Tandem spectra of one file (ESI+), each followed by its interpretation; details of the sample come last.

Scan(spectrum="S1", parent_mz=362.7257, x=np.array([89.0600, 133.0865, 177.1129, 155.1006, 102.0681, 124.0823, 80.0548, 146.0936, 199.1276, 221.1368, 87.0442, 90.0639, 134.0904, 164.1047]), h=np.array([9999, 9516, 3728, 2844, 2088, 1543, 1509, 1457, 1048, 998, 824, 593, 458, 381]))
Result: Small ions: 89.0600 C4H9O2+, 87.0442 C4H7O2+. No formula scored well. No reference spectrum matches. It comes off at 3.1 min.

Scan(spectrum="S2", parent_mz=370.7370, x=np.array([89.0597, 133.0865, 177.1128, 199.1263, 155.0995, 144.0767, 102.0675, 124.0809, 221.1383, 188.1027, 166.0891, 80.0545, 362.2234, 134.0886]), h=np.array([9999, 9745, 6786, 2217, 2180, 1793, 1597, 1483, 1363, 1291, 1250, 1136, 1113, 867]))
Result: Small ions: 89.0597 C4H9O2+. No formula scored well. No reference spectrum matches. It comes off at 3.1 min.

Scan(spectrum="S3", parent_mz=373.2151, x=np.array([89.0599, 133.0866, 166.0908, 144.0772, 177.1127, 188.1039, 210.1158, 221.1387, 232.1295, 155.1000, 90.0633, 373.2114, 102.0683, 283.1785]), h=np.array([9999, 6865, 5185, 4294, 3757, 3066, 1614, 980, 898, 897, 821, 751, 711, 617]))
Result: Probably not a sample metabolite as such: magnesium adduct ion, MgC11H33N4O8+. It comes off at 3.1 min.

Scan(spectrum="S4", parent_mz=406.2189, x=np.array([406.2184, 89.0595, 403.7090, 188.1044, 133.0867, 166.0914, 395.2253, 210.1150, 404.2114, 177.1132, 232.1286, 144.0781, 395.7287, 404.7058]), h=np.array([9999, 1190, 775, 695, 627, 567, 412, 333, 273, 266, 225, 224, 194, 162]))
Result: Probably not a sample metabolite as such: magnesium adduct ion, MgC16H35N4O4Cl+. It comes off at 3.1 min.

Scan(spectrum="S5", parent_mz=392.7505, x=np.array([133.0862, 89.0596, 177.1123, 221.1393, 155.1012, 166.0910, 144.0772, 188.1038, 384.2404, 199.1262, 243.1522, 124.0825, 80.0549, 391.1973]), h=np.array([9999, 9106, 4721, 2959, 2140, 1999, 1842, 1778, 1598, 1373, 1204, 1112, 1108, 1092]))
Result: Small ions: 89.0596 C4H9O2+. No formula scored well. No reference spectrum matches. It comes off at 3.1 min.

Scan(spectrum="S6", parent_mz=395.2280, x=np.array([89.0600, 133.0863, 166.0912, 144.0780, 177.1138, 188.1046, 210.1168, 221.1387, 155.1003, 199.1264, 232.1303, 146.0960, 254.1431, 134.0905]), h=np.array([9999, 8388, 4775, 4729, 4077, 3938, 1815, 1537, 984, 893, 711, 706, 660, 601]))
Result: Tentative composition C18H35O9+. Another ion of the same compound would help confirm this. It comes off at 3.2 min.
Assigned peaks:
- 221.1387 C10H21O5+
- 89.0600 C4H9O2+

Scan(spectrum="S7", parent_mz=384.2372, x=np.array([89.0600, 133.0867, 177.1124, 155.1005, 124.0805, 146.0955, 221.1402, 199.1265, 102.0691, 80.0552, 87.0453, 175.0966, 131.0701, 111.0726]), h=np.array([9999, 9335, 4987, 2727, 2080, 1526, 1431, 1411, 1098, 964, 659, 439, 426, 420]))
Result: Tentative composition C20H34NO6+. Another ion of the same compound would help confirm this. It comes off at 3.2 min.
Assigned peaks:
- 221.1402 C13H19NO2+•
- 177.1124 C8H17O4+
- 175.0966 C8H15O4+
- 131.0701 C6H11O3+
- 89.0600 C4H9O2+

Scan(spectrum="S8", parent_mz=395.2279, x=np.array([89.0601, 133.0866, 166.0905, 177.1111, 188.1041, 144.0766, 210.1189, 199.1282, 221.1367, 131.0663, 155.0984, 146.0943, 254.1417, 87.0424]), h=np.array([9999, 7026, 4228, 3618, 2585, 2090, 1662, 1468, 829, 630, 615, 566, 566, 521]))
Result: Small ions: 89.0601 C4H9O2+. No formula scored well. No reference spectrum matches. It comes off at 3.2 min.

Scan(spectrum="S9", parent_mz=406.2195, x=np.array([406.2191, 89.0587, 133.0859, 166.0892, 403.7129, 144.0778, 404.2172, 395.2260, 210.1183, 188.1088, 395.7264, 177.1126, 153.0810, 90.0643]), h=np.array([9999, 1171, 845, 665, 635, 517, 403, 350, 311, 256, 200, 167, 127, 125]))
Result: Probably not a sample metabolite as such: magnesium adduct ion, MgC16H35N4O4Cl+. It comes off at 3.2 min.

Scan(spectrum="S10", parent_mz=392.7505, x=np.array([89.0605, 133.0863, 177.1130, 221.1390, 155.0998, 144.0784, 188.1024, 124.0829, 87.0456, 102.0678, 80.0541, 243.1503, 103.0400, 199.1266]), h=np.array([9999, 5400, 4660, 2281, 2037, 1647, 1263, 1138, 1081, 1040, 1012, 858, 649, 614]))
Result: Small ions: 89.0605 C4H9O2+. No formula scored well. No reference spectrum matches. It comes off at 3.2 min.

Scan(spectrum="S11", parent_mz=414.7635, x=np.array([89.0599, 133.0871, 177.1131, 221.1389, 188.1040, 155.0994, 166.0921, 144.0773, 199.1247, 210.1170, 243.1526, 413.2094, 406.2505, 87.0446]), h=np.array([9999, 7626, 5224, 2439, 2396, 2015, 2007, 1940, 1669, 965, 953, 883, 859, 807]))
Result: Small ions: 89.0599 C4H9O2+, 87.0446 C4H7O2+. No formula scored well. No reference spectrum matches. It comes off at 3.2 min.

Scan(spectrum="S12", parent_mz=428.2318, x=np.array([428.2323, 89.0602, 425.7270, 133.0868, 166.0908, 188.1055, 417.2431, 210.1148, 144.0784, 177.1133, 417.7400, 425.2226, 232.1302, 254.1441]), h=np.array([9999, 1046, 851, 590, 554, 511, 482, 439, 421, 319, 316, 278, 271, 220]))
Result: Small ions: 89.0602 C4H9O2+. No formula scored well. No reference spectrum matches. It comes off at 3.2 min.

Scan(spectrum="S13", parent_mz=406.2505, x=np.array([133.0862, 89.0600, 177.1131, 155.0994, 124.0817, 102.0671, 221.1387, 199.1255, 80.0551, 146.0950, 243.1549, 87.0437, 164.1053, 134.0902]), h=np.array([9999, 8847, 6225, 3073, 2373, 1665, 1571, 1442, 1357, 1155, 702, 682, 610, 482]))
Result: Small ions: 89.0600 C4H9O2+, 87.0437 C4H7O2+. No formula scored well. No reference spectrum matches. It comes off at 3.2 min.

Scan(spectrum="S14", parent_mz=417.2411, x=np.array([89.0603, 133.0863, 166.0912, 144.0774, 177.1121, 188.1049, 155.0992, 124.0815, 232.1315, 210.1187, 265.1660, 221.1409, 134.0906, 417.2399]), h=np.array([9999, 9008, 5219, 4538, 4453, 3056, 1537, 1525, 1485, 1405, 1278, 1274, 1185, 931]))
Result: Small ions: 89.0603 C4H9O2+. No formula scored well. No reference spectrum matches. It comes off at 3.2 min.

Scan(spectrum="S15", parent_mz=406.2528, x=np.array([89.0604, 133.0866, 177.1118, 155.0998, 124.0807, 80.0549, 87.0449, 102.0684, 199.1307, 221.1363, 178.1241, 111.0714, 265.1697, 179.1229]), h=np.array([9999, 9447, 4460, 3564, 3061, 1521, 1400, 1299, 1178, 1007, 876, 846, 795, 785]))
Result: Small ions: 89.0604 C4H9O2+, 87.0449 C4H7O2+. No formula scored well. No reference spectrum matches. It comes off at 3.2 min.

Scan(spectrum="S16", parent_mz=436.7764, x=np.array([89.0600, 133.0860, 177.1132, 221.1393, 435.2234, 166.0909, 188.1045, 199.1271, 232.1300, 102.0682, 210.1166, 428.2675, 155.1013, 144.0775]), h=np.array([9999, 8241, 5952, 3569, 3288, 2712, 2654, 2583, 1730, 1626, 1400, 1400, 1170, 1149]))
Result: Small ions: 89.0600 C4H9O2+. No formula scored well. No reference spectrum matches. It comes off at 3.2 min.

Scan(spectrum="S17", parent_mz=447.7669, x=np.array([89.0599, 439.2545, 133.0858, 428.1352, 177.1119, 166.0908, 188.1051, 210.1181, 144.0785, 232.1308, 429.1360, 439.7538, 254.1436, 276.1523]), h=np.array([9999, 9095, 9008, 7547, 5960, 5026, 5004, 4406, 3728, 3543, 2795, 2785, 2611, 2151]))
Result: Small ions: 89.0599 C4H9O2+. No formula scored well. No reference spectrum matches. It comes off at 3.2 min.

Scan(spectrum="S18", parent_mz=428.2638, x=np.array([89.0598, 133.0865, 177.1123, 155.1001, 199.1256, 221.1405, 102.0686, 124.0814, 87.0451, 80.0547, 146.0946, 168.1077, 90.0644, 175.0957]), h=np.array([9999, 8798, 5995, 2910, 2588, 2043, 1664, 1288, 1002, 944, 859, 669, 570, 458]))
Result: Tentative composition C22H38NO7+. This spectrum alone may not be enough to confirm it. It comes off at 3.3 min.
Assigned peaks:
- 221.1405 C13H19NO2+•
- 177.1123 C8H17O4+
- 175.0957 C8H15O4+
- 89.0598 C4H9O2+

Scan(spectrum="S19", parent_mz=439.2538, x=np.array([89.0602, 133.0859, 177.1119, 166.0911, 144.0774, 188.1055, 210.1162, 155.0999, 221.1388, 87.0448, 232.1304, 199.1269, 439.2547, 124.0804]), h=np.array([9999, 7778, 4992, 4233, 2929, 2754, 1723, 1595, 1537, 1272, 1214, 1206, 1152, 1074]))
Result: Tentative composition C20H39O10+. Another ion of the same compound would help confirm this. It comes off at 3.3 min.
Assigned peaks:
- 439.2547 C20H39O10+ (precursor)
- 221.1388 C10H21O5+
- 177.1119 C8H17O4+
- 89.0602 C4H9O2+
- 87.0448 C4H7O2+

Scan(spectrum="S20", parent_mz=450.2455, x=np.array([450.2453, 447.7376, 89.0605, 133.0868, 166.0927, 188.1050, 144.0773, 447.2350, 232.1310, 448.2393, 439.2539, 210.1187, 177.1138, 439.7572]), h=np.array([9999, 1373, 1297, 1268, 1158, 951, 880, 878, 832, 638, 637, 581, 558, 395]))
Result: Small ions: 89.0605 C4H9O2+. No formula scored well. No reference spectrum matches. It comes off at 3.3 min.

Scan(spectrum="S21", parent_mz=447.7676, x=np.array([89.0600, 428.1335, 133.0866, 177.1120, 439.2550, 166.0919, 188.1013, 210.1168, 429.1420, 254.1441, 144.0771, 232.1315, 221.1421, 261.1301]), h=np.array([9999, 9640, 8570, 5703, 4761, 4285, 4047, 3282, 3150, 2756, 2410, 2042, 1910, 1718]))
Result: Small ions: 89.0600 C4H9O2+. No formula scored well. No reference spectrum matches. It comes off at 3.3 min.

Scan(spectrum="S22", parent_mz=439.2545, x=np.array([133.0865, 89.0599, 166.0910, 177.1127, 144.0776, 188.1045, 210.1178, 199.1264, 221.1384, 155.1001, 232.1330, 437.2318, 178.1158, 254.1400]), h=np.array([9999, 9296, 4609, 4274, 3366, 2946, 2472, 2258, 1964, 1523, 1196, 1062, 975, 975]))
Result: Tentative composition C20H39O10+. Another ion of the same compound would help confirm this. It comes off at 3.3 min.
Assigned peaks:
- 221.1384 C10H21O5+
- 177.1127 C8H17O4+
- 89.0599 C4H9O2+

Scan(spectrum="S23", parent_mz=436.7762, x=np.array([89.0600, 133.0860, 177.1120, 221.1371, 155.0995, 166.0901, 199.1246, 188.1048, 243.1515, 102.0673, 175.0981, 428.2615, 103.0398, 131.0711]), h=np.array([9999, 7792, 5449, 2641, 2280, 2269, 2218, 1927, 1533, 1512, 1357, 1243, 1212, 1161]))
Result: Small ions: 89.0600 C4H9O2+. No formula scored well. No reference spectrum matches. It comes off at 3.3 min.

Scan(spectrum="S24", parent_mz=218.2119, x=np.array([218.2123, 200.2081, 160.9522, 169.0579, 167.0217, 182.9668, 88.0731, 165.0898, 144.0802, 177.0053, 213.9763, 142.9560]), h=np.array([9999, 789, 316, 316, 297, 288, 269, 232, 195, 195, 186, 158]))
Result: The ion is C12H28NO2+. A better scan would help confirm this. It comes off at 3.3 min.

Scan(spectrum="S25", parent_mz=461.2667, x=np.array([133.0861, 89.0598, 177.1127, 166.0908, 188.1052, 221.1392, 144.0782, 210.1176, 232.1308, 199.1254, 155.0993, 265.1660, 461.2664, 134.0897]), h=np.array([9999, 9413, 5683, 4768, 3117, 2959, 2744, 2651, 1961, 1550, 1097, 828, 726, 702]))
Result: Small ions: 89.0598 C4H9O2+. No formula scored well. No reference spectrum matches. It comes off at 3.3 min.

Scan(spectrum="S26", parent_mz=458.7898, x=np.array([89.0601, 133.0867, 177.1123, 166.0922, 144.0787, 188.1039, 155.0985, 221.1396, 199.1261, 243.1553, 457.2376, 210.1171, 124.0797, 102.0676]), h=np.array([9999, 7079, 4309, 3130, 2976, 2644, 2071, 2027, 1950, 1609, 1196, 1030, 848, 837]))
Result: Small ions: 89.0601 C4H9O2+. No formula scored well. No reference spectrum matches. It comes off at 3.3 min.

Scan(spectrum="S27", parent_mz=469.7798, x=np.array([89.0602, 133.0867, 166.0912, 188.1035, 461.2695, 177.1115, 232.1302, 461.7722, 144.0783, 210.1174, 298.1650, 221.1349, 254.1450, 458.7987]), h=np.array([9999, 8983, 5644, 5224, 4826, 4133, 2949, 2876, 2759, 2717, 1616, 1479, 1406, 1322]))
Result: Small ions: 89.0602 C4H9O2+. No formula scored well. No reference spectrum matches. It comes off at 3.3 min.

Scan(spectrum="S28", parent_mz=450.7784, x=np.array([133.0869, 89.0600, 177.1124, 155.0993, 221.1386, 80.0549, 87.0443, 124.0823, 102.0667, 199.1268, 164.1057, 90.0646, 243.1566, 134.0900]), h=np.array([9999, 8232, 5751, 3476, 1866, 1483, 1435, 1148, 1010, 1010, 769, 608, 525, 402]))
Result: Small ions: 89.0600 C4H9O2+, 87.0443 C4H7O2+. No formula scored well. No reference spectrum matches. It comes off at 3.3 min.

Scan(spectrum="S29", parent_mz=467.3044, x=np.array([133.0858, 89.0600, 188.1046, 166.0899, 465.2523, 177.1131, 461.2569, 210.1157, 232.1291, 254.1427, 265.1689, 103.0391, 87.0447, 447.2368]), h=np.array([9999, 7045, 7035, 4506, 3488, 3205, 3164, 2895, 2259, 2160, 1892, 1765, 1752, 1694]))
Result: Small ions: 103.0391 C4H7O3+, 89.0600 C4H9O2+, 87.0447 C4H7O2+. No formula scored well. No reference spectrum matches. It comes off at 3.3 min.

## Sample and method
Organism: Homo sapiens
Acquired on: maXis impact HD
Study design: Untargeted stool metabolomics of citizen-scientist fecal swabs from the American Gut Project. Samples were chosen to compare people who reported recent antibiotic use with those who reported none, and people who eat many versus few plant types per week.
Material: stool (fecal swab)
Extract: 90% ethanol-water
Method: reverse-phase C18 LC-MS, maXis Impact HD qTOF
Title: American Gut Phase 1 - Metabolomics
